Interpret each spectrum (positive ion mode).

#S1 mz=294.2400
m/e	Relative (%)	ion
294.2438	36	C18H32NO2+ precursor
277.2175	100	C18H29O2+ (loss of NH3)
259.2068	8	C18H27O+ (loss of H2O + NH3)
182.1548	5	C11H20NO+ (loss of C7H12O)
179.1439	6	C12H19O+ (loss of C6H13NO)
170.1184	5	C9H16NO2+ (loss of C9H16)
165.1281	11	C11H17O+ (loss of C7H15NO)
147.1176	4
113.0965	4
Annotation: Tentative composition C18H32NO2+. Elutes at 226 s.

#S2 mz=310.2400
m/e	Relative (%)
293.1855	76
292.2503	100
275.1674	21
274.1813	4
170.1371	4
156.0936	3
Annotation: Composition C18H32NO3+; not identified further. A better scan would help confirm this. Much of the strong signal is not assigned to this ion. Elutes at 240 s.

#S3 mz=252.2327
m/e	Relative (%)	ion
252.2330	100	C16H30NO+ precursor
235.2065	69	C16H27O+ (loss of NH3)
217.1959	63	C16H25+ (loss of H2O + NH3)
193.1958	8	C14H25+ (loss of C2H5NO)
191.1799	5	C14H23+ (loss of C2H7NO)
189.1646	2
175.1488	4	C13H19+ (loss of C3H11NO)
170.1546	3	C10H20NO+ (loss of C6H10)
165.1279	2
161.1330	8
156.1388	5	C9H18NO+ (loss of C7H12)
153.1280	3	C10H17O+ (loss of C6H13N)
151.1487	10	C11H19+ (loss of C5H11NO)
151.1124	3
149.1329	4	C11H17+ (loss of C5H13NO)
147.1174	8
142.1232	5	C8H16NO+ (loss of C8H14)
140.1077	3
139.1123	3	C9H15O+ (loss of C7H15N)
137.1331	11	C10H17+ (loss of C6H13NO)
137.0968	3	C9H13O+ (loss of C7H17N)
135.1173	9	C10H15+ (loss of C6H15NO)
133.1016	8	C10H13+ (loss of C6H17NO)
128.1076	6	C7H14NO+ (loss of C9H16)
125.0964	3
123.1173	10	C9H15+ (loss of C7H15NO)
121.1016	8	C9H13+ (loss of C7H17NO)
119.0858	4	C9H11+ (loss of C7H19NO)
114.0916	7	C6H12NO+ (loss of C10H18)
111.1170	3
111.0807	2
109.1015	12	C8H13+ (loss of C8H17NO)
107.0859	3	C8H11+ (loss of C8H19NO)
100.0757	4	C5H10NO+ (loss of C11H20)
97.1012	5	C7H13+ (loss of C9H17NO)
95.0856	14	C7H11+ (loss of C9H19NO)
Annotation: Ion C16H30NO+, likely [M+H]+ of C16H29NO; structure open. Likely class: Fatty Acyls. Elutes at 242 s.

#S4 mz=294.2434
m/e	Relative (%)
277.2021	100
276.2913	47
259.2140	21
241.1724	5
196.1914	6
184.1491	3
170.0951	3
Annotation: Tentative composition C18H32NO2+. Elutes at 288 s.

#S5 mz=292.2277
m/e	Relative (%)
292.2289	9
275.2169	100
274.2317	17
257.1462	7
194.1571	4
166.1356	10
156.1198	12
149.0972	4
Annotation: Tentative composition C18H30NO2+. Much of the strong signal is not assigned to this ion. Elutes at 294 s.

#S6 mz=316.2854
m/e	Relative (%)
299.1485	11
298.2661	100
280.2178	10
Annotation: Tentative composition C18H38NO3+. Much of the strong signal is not assigned to this ion. Elutes at 295 s.

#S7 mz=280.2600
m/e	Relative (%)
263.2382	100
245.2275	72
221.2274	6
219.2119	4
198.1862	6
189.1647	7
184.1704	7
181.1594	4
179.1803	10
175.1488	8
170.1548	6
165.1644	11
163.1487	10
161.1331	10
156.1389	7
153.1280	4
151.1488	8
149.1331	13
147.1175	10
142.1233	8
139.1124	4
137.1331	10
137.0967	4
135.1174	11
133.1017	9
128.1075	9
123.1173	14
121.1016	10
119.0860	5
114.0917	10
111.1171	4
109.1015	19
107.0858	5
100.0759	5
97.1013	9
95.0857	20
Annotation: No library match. No formula scored well. Elutes at 306 s.

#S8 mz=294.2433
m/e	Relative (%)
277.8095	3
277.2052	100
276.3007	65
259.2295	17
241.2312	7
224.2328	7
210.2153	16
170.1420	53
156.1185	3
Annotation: Composition C18H32NO2+; not identified further. Much of the strong signal is not assigned to this ion. Elutes at 319 s.

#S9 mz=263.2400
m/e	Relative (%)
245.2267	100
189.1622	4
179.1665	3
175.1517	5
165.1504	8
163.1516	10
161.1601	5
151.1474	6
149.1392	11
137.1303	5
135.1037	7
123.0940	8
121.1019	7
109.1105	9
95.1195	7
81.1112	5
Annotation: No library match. No formula scored well. Elutes at 352 s.

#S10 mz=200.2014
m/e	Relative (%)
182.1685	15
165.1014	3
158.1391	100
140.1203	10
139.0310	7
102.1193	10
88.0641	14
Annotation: Tentative composition C12H26NO+. Much of the strong signal is not assigned to this ion. Elutes at 368 s.

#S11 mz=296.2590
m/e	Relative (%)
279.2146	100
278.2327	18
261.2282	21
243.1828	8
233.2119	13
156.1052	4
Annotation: Composition C18H34NO2+; not identified further. A better scan would help confirm this. Much of the strong signal is not assigned to this ion. Elutes at 392 s.

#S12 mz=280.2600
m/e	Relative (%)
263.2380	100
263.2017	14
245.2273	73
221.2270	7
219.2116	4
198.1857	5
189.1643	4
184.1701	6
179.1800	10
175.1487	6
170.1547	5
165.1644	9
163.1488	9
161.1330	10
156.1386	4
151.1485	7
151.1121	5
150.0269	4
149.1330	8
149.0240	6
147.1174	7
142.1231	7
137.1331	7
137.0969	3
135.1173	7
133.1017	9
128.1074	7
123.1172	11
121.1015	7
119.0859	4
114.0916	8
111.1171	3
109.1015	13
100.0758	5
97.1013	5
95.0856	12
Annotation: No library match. No formula scored well. Elutes at 396 s.

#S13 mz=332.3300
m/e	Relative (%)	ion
332.3327	100	C23H42N+ precursor
302.2470	2
214.2541	2	C14H32N+ (loss of C9H10)
212.2381	11	C14H30N+ (loss of C9H12)
119.0859	37	C9H11+
Annotation: Likely dodecyl-[(4-ethylphenyl)methyl]-dimethylazanium, CCCCCCCCCCCC[N+](C)(C)Cc1ccc(CC)cc1 or a close isomer (C23H42N, [M]+). Likely class: Benzene and substituted derivatives. Elutes at 423 s.
Chance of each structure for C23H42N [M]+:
dodecyl-[(4-ethylphenyl)methyl]-dimethylazanium, CCCCCCCCCCCC[N+](C)(C)Cc1ccc(CC)cc1 72%
none of these 28%

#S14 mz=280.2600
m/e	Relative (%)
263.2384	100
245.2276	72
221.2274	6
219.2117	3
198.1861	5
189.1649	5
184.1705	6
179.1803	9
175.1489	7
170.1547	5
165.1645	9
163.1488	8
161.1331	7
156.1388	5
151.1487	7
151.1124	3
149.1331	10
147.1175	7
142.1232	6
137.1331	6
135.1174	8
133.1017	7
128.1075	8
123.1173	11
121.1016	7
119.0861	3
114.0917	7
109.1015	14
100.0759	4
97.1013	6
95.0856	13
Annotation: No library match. No formula scored well. Elutes at 438 s.

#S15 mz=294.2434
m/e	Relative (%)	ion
294.2437	21	C18H32NO2+ precursor
277.2175	100	C18H29O2+ (loss of NH3)
276.2335	3
259.2066	7	C18H27O+ (loss of H2O + NH3)
249.2224	18	C17H29O+ (loss of CH3NO)
193.1595	48	C13H21O+ (loss of C5H11NO)
179.1440	15	C12H19O+ (loss of C6H13NO)
154.1233	10	C9H16NO+ (loss of C9H16O)
141.1281	17	C9H17O+ (loss of C9H15NO)
137.0968	19	C9H13O+ (loss of C9H19NO)
133.1017	3
123.1174	7	C9H15+ (loss of C9H17NO2)
119.0858	3
Annotation: Tentative composition C18H32NO2+. Elutes at 455 s.

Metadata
Mass spectrometer: LTQ Velos ETD
Sample: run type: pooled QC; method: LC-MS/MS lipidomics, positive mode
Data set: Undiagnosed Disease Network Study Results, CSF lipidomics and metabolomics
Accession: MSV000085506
